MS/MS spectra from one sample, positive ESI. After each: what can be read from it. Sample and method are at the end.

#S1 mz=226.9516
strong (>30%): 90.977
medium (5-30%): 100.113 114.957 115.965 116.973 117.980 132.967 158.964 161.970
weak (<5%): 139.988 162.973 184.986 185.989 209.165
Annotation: Reads as inorganic or metal-containing ion. Confidence 0.65. Elutes at 855 s.

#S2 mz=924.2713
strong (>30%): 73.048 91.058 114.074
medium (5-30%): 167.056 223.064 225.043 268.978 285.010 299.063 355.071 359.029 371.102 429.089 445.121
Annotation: Reads as siloxane background ion. Confidence 0.95. Elutes at 873 s.

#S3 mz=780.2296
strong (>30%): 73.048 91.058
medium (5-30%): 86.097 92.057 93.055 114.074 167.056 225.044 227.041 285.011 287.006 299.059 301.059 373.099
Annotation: No confident formula. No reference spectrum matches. Elutes at 858 s.

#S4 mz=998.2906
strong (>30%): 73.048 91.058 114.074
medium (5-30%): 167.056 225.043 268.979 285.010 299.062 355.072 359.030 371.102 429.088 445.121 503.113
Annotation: Reads as siloxane background ion. Confidence 0.95. Elutes at 884 s.

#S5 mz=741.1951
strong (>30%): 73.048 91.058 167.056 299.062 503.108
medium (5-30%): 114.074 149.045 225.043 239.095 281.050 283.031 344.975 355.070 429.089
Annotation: Reads as siloxane background ion. Confidence 0.95. Elutes at 861 s.

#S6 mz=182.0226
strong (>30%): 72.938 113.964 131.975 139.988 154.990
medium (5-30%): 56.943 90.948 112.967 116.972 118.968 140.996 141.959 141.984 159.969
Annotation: Reads as inorganic or metal-containing ion. Confidence 0.80. Elutes at 868 s.

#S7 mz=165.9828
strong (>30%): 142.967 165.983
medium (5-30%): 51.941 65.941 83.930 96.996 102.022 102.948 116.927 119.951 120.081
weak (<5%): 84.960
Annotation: Reads as inorganic or metal-containing ion. Confidence 0.80. Elutes at 787 s.

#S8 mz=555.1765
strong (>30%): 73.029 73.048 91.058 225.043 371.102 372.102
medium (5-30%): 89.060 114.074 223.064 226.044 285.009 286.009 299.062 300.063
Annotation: No confident formula. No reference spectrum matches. Elutes at 860 s.

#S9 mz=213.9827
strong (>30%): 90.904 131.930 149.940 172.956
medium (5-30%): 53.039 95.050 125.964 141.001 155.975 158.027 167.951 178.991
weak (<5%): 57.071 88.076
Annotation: Reads as inorganic or metal-containing ion. This scan alone may not settle the call. Confidence 0.78. Elutes at 778 s.

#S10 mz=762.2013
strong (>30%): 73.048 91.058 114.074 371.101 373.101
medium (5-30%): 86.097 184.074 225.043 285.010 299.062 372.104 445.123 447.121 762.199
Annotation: No confident formula. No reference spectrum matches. Elutes at 884 s.

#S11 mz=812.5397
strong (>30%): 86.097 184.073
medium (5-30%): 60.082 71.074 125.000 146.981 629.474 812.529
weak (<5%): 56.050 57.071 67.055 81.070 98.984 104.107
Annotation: Ion C44H79NO10P+, likely [M+H]+ of C44H78NO10P; structure open. Likely class: Glycerophospholipids. Confidence 0.72. Elutes at 824 s.

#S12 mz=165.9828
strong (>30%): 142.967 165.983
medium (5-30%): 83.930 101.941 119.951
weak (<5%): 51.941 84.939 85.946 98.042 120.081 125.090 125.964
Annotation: Reads as inorganic or metal-containing ion. Confidence 0.80. Elutes at 819 s.

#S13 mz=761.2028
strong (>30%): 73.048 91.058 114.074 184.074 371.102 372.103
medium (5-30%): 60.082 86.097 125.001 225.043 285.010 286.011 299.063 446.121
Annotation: No confident formula. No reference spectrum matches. Elutes at 883 s.

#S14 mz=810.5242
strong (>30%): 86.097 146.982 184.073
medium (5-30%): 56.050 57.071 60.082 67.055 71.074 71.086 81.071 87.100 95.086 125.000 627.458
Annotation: Probably PS 36:2, C42H78NO10P, as [M+Na]+. This ion alone may not settle the call. Confidence 0.78. Elutes at 825 s.

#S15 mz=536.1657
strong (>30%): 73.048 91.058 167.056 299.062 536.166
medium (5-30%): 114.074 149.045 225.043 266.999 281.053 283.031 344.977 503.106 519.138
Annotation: Reads as siloxane background ion. Confidence 0.95. Elutes at 865 s.

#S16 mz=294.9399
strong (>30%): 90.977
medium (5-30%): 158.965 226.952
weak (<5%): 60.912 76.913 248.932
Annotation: Reads as inorganic or metal-containing ion. Confidence 0.80. Elutes at 897 s.

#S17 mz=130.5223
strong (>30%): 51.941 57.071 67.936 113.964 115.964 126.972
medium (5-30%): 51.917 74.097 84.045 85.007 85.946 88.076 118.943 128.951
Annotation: Reads as inorganic or metal-containing ion. Confidence 0.80. Elutes at 841 s.

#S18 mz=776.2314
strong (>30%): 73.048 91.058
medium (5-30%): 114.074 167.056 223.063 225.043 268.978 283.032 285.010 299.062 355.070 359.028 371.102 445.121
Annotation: Reads as siloxane background ion. Confidence 0.95. Elutes at 854 s.

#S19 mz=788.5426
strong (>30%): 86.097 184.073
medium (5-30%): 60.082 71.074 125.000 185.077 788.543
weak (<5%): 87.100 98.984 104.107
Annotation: Probably PS 36:2, C42H78NO10P, as [M+H]+. Confidence 0.84. Elutes at 804 s.

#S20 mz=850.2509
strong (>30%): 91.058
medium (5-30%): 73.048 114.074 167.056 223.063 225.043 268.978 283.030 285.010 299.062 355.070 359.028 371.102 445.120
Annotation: Reads as siloxane background ion. Confidence 0.95. Elutes at 865 s.

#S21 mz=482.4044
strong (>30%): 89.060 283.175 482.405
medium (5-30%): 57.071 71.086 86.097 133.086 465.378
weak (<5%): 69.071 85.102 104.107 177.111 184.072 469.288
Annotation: Ion C25H56NO7+, likely [M+NH4]+ of C25H52O7; structure open. Likely class: Organooxygen compounds. Confidence 0.89. Elutes at 818 s.
Ranked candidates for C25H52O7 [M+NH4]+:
CCCCCCCCCCCCCOCCOCCOCCOCCOCCOCCO 0.28
CCCCCCCCCCCC(C)OCCOCCOCCOCCOCCOCCO (in silico) 0.06
something else 0.66

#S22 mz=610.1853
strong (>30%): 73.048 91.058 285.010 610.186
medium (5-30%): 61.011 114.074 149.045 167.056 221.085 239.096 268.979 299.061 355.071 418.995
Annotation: Reads as siloxane background ion. Confidence 0.95. Elutes at 878 s.

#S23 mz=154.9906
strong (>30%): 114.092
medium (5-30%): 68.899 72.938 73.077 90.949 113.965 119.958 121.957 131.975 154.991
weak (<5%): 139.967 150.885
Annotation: No confident formula. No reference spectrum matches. Elutes at 877 s.

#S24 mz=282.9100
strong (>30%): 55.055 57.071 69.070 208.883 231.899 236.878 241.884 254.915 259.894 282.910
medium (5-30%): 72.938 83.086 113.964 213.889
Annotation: Reads as inorganic or metal-containing ion. Confidence 0.80. Elutes at 811 s.

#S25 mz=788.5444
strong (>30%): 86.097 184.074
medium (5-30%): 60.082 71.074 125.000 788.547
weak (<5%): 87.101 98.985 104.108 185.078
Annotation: Probably PS 36:2, C42H78NO10P, as [M+H]+. Confidence 0.84. Elutes at 829 s.

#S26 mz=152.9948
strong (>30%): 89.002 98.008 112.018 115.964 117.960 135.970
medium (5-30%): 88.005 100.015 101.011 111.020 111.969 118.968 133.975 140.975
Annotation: Reads as inorganic or metal-containing ion. Confidence 0.80. Elutes at 781 s.

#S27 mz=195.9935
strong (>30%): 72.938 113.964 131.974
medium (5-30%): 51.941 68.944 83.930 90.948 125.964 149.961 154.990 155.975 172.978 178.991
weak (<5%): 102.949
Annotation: Reads as inorganic or metal-containing ion. Confidence 0.80. Elutes at 785 s.

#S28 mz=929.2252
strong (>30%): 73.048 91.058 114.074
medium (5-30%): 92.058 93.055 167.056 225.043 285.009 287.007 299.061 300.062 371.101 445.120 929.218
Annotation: No confident formula. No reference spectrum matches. Elutes at 865 s.

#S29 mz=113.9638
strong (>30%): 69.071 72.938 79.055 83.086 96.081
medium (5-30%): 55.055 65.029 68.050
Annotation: No confident formula. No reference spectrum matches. Elutes at 812 s.

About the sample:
Mass spectrometer: Q Exactive
Run type: pooled QC
Project: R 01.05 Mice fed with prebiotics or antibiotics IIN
